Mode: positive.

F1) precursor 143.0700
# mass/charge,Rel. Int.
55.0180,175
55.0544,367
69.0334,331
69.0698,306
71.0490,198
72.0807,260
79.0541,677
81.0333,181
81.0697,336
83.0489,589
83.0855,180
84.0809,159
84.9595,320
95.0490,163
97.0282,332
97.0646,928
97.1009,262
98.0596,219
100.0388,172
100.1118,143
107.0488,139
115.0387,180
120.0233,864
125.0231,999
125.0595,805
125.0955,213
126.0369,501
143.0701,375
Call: Losses from the precursor: H2O to 125.0595, CH2O2 to 97.0646, C2H4O2 to 83.0489, CH2O2 + H2O to 79.0541. Low-mass fragments fit 125.0595 C7H9O2+, 115.0387 C5H7O3+, 100.0388 C4H6NO2+, 98.0596 C5H8NO+, 97.0646 C6H9O+, 97.0282 C5H5O2+, 95.0490 C6H7O+, 83.0855 C6H11+, 83.0489 C5H7O+, 81.0697 C6H9+, 81.0333 C5H5O+, 79.0541 C6H7+, 71.0490 C4H7O+, 69.0698 C5H9+, 69.0334 C4H5O+, 55.0544 C4H7+, 55.0180 C3H3O+. Retention 1.1 min.

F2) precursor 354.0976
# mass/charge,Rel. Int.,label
67.0542,21,
81.0332,22,
81.0699,47,C6H9+
83.0487,24,
95.0489,30,
95.0853,78,C7H11+
97.0281,19,
97.1008,25,
108.0418,306,C4H7NNaO+
123.0801,28,
123.1165,22,
135.0438,19,
136.0385,22,
139.0719,29,
157.0163,411,C3H9O5S+
158.0243,900,C4H9NNaO2S+
159.0274,22,
177.0543,20,
212.0920,20,
219.0613,150,C10H12NaO4+
223.9760,20,
225.1093,28,
253.0391,54,
269.0451,340,C10H14NaO5S+ loss of C4H7NO
313.0612,18,
335.9636,18,
354.0970,999,precursor
Call: Tentative composition C14H21NNaO6S+. Confidence 0.55. Retention 1.1 min.

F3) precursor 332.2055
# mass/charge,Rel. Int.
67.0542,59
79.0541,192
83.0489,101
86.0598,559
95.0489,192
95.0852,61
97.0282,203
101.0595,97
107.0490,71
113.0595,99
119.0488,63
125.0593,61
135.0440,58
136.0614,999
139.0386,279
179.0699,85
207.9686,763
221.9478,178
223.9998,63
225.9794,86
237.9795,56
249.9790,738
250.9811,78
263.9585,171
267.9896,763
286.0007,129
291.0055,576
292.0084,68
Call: Tentative composition C16H30NO6+. A better scan would help confirm this. Much of the strong signal is not assigned to this ion. Retention 1.1 min.

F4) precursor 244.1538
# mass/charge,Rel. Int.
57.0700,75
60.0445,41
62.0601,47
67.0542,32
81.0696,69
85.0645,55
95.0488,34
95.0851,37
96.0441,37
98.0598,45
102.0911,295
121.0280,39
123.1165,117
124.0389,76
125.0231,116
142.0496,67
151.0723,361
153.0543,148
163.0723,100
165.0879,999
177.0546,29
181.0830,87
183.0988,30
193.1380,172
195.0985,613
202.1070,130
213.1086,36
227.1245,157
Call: The ion is C12H22NO4+. A better scan would help confirm this. Much of the strong signal is not assigned to this ion. Retention 1.1 min.

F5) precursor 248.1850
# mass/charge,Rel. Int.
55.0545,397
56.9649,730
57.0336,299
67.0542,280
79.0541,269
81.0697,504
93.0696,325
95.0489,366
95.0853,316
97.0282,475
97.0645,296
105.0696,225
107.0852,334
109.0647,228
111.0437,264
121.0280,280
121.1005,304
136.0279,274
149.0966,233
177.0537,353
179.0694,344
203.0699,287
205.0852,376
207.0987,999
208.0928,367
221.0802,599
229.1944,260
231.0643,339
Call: Tentative composition C12H26NO4+. A better scan would help confirm this. Retention 1.1 min.

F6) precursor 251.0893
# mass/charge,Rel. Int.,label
57.0336,60,C3H5O+
67.0541,78,C5H7+
69.0698,48,C5H9+
71.0489,46,C4H7O+
79.0541,46,C6H7+
81.0697,100,C6H9+
86.0599,125,
93.0696,70,C7H9+
95.0488,164,C6H7O+
95.0853,71,C7H11+
97.0281,60,C5H5O2+
99.0437,114,C5H7O2+
107.0853,47,C8H11+
109.0643,58,C7H9O+
116.1065,53,
123.1164,64,C9H15+
137.0594,65,C8H9O2+
147.1164,48,
165.0542,60,C9H9O3+ loss of C2H7NaO2
173.0585,51,C11H9O2+ loss of H7NaO3
177.0910,109,C11H13O2+ loss of H3NaO3
189.0902,63,
191.0697,280,C11H11O3+ loss of H5NaO2
201.0750,51,C9H13O5+ loss of C2H3Na
205.0853,130,
233.0798,209,
233.1170,46,
251.0890,999,precursor
Call: Tentative composition C11H16NaO5+. This ion alone may not settle the call. Confidence 0.84. Retention 1.1 min.

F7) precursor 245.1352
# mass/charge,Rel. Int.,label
57.0336,28,
95.0489,23,
97.0283,21,
121.0282,31,
123.0438,34,
125.0593,24,
151.0723,315,
153.0543,119,
163.0724,86,C6H7N6+ loss of C2H10O3
165.0879,999,C6H9N6+ loss of C2H8O3
166.0923,30,
177.0543,30,
179.0699,35,
181.0829,74,C6H9N6O+ loss of C2H8O2
183.0988,33,
195.0985,579,C7H11N6O+ loss of CH6O2
196.1018,25,
213.1091,34,
227.1245,166,C8H15N6O2+ loss of H2O
Call: Tentative composition C8H17N6O3+. Confidence 0.70. Retention 1.1 min.
Possible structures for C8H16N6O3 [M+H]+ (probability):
COCNc1nc(NCO)nc(NCOC)n1, p=0.30
COCN(COC)c1nc(N)nc(NCO)n1, p=0.18
something else, p=0.52

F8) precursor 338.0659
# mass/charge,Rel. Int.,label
118.0648,44,C8H8N+
130.0648,47,C9H8N+
134.0596,23,
146.0596,63,C9H8NO+
158.0596,106,C10H8NO+
162.0783,26,
163.0862,65,C9H11N2O+
173.0706,26,
175.0861,49,C10H11N2O+
176.0701,91,C10H10NO2+
184.1690,55,
185.0708,20,
194.0359,21,
206.0362,80,C11H9ClNO+
219.0313,73,C11H8ClN2O+
255.0080,91,C11H9Cl2N2O+ loss of CH9NO3
258.0067,22,
267.0078,22,
273.0184,999,C11H11Cl2N2O2+ loss of CH7NO2
274.0219,66,
285.0184,691,C12H11Cl2N2O2+ loss of 2 H2O + NH3
286.0214,49,
303.0287,189,C12H13Cl2N2O3+ loss of H2O + NH3
Call: Likely formula C12H14Cl2N2O4 ([M+NH4]+, ion C12H18Cl2N3O4+). Confidence 0.86. Retention 1.1 min.
Possible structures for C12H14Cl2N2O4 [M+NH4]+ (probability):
NC(=O)c1ccc(C(O)C(CO)NC(=O)C(Cl)Cl)cc1, p=0.18
O=CNc1ccc(C(O)C(CO)NC(=O)C(Cl)Cl)cc1 (in silico), p=0.12
something else, p=0.70

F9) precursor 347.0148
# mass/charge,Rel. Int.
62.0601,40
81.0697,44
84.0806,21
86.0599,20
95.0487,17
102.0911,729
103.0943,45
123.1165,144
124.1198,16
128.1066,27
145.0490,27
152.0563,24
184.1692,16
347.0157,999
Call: Low-mass fragments fit 123.1165 C9H15+, 102.0911 C5H12NO+, 81.0697 C6H9+, 62.0601 C2H8NO+. Formula candidates: C13H17BrClN2O2+, score 0.11. Retention 1.1 min.

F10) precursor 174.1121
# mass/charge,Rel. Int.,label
55.0544,269,C4H7+
56.9649,361,
57.0701,132,C4H9+
67.0542,769,C5H7+
71.0490,201,C4H7O+
81.0697,316,C6H9+ loss of C2H7NO3
83.0854,422,C6H11+ loss of C2H5NO3
85.0646,220,C5H9O+ loss of C3H7NO2
86.0963,393,C5H12N+ loss of C3H4O3
91.0539,154,C7H7+ loss of CH9NO3
95.0489,224,C6H7O+ loss of C2H9NO2
95.0854,136,C7H11+ loss of CH5NO3
109.0646,261,C7H9O+ loss of CH7NO2
109.1010,999,
110.1044,199,
111.0802,316,C7H11O+ loss of CH5NO2
113.0593,301,C6H9O2+ loss of C2H7NO
117.0567,136,
119.0853,210,
121.0405,140,
127.0750,345,C7H11O2+ loss of CH5NO
128.1067,213,C7H14NO+ loss of CH2O2
130.0460,364,
137.0598,175,
139.0751,185,C8H11O2+ loss of H2O + NH3
146.0596,165,
147.0804,138,
155.0695,177,
Call: The ion is C8H16NO3+. Confidence 0.99. Retention 1.1 min.

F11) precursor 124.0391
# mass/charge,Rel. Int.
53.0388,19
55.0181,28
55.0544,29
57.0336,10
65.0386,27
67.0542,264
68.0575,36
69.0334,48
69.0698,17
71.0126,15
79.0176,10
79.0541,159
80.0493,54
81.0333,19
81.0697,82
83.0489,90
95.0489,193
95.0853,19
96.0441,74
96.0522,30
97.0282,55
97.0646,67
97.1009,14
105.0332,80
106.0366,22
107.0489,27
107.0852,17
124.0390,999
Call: The ion is C6H6NO2+. A better scan would help confirm this. Retention 1.2 min.

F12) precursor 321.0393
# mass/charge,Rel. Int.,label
81.0698,50,C6H9+
85.0646,110,C5H9O+
97.0647,50,C6H9O+
118.0647,100,C8H8N+
121.0645,57,C8H9O+
130.0649,93,C9H8N+
146.0596,122,C9H8NO+
158.0598,180,C10H8NO+
162.0781,52,
163.0863,141,C9H11N2O+
163.1113,61,C11H15O+
165.0903,48,C10H13O2+
175.0865,92,C10H11N2O+
176.0704,103,C10H10NO2+
183.1009,106,C10H15O3+
185.0718,61,C10H14ClO+
206.0361,107,C11H9ClNO+
208.0280,156,C8H12Cl2NO+
219.0317,125,C11H8ClN2O+
226.0382,323,
252.0173,212,C9H12Cl2NO3+ loss of C3H3NO
255.0082,127,C11H9Cl2N2O+ loss of CH6O3
257.0802,110,
270.0279,248,
273.0184,999,C11H11Cl2N2O2+ loss of CH4O2
274.0186,63,
285.0185,643,C12H11Cl2N2O2+ loss of 2 H2O
286.0205,57,
Call: Tentatively NC(=O)c1ccc(C(O)C(CO)NC(=O)C(Cl)Cl)cc1 or a related isomer (C12H14Cl2N2O4, [M+H]+). Confidence 0.51. Retention 1.2 min.
Possible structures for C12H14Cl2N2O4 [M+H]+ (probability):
NC(=O)c1ccc(C(O)C(CO)NC(=O)C(Cl)Cl)cc1, p=0.36
O=CNc1ccc(C(O)C(CO)NC(=O)C(Cl)Cl)cc1 (in silico), p=0.03
something else, p=0.61

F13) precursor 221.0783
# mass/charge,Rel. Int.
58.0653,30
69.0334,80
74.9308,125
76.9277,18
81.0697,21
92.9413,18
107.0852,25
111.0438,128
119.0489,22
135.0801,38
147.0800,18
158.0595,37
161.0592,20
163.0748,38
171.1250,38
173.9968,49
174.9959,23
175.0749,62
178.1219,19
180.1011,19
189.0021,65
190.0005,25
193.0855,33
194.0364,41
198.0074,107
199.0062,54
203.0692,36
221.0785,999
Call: The ion is C10H14NaO4+. This ion alone may not settle the call. Retention 1.2 min.

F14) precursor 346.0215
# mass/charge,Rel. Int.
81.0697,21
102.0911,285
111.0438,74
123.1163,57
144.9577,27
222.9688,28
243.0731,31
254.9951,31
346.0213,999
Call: Low-mass fragments fit 123.1163 C9H15+, 111.0438 C6H7O2+, 102.0911 C5H12NO+, 81.0697 C6H9+. Formula candidates: C12H12NO9S+, score 0.36. Retention 1.2 min.

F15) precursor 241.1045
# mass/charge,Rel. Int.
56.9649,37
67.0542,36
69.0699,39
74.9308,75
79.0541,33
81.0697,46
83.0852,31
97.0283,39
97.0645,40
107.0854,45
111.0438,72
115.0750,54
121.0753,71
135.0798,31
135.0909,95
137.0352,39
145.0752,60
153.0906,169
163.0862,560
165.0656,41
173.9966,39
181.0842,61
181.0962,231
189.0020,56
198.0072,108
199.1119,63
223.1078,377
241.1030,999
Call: The ion is C10H18NaO5+. A better scan would help confirm this. Much of the strong signal is not assigned to this ion. Retention 1.2 min.

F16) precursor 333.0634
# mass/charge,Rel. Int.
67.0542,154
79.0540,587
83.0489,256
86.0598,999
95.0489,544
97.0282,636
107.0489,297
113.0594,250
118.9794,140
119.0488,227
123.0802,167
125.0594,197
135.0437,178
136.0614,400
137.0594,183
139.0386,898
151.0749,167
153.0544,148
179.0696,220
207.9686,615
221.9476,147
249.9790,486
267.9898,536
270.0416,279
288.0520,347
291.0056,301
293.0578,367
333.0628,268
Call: Low-mass fragments fit 153.0544 C8H9O3+, 139.0386 C7H7O3+, 137.0594 C8H9O2+, 125.0594 C7H9O2+, 123.0802 C8H11O+, 113.0594 C6H9O2+, 107.0489 C7H7O+, 97.0282 C5H5O2+, 95.0489 C6H7O+, 86.0598 C4H8NO+, 83.0489 C5H7O+, 79.0540 C6H7+, 67.0542 C5H7+. Retention 1.2 min.

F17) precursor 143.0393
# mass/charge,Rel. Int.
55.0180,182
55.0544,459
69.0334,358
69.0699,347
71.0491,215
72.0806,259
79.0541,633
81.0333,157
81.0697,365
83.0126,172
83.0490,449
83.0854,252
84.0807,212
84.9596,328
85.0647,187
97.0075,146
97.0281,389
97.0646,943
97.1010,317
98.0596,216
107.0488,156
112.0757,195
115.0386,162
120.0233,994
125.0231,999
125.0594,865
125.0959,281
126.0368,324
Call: Low-mass fragments fit 98.0596 C5H8NO+, 97.0646 C6H9O+, 83.0490 C5H7O+, 81.0697 C6H9+, 81.0333 C5H5O+, 79.0541 C6H7+, 71.0491 C4H7O+, 69.0699 C5H9+, 69.0334 C4H5O+. Retention 1.2 min.

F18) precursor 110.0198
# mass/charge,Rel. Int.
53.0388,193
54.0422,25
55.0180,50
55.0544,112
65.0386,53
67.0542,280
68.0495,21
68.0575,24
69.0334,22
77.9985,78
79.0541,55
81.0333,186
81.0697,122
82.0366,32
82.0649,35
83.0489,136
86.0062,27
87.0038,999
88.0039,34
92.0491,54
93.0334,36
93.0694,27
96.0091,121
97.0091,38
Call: Low-mass fragments fit 65.0386 C5H5+, 55.0180 C3H3O+. Retention 1.2 min.

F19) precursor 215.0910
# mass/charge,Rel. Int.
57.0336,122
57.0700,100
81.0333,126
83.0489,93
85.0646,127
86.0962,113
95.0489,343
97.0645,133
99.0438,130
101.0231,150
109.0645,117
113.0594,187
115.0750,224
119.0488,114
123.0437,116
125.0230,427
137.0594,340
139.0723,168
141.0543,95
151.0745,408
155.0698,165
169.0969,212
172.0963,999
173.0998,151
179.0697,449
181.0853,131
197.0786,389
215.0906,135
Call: Losses from the precursor: 2 H2O to 179.0697, C2H4O2 to 155.0698, CH2O2 + H2O to 151.0745. Low-mass fragments fit 169.0969 C8H13N2O2+, 155.0698 C8H11O3+, 141.0543 C7H9O3+, 125.0230 C6H5O3+, 123.0437 C7H7O2+, 115.0750 C6H11O2+, 113.0594 C6H9O2+, 109.0645 C7H9O+, 101.0231 C4H5O3+, 99.0438 C5H7O2+, 97.0645 C6H9O+, 95.0489 C6H7O+, 85.0646 C5H9O+, 83.0489 C5H7O+, 81.0333 C5H5O+, 57.0700 C4H9+, 57.0336 C3H5O+. Retention 1.2 min.

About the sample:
Sample origin: Alternaria
Instrument: Q Exactive
Preparation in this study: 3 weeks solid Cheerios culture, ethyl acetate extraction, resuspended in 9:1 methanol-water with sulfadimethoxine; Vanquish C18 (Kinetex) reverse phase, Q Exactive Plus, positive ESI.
Extract: ethyl acetate
Method: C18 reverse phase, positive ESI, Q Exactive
Material: fungal culture extract
Time: 3 weeks
Title: Chemical and Genetic Fungal Diversity
Repository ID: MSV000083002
